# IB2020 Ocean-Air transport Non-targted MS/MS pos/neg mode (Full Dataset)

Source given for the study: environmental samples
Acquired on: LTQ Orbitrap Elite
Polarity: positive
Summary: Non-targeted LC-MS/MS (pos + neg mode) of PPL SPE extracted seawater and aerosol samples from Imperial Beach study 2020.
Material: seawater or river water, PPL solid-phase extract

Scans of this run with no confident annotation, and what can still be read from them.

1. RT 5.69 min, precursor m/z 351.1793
273.1454 (6), 287.1612 (7), 291.1205 (8), 305.1377 (8, C17H21O5+), 305.1747 (8, C18H25O4+), 315.1577 (8, C19H23O4+), 319.1174 (7), 333.1388 (11), 333.1659 (13), 351.1775 (100, C19H27O6+ (precursor))
Assignment: Likely formula C19H26O6 ([M+H]+, ion C19H27O6+). A better scan would help confirm this. Confidence 0.77.

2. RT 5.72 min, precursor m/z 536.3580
368.2932 (1), 386.3021 (2), 404.3139 (1), 474.3189 (5, C28H44NO5+), 475.3213 (2), 500.3349 (3, C30H46NO5+), 501.3383 (1), 518.3455 (37, C30H48NO6+), 519.3482 (15), 536.3571 (100, C30H50NO7+ (precursor))
Assignment: Ion formula probably C30H50NO7+. Confidence 0.83.

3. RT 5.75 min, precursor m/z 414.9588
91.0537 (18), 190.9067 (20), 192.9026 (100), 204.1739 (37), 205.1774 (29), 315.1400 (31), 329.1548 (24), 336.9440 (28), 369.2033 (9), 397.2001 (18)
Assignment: Likely inorganic or metal-containing ion. A better scan would help confirm this. Confidence 0.78.
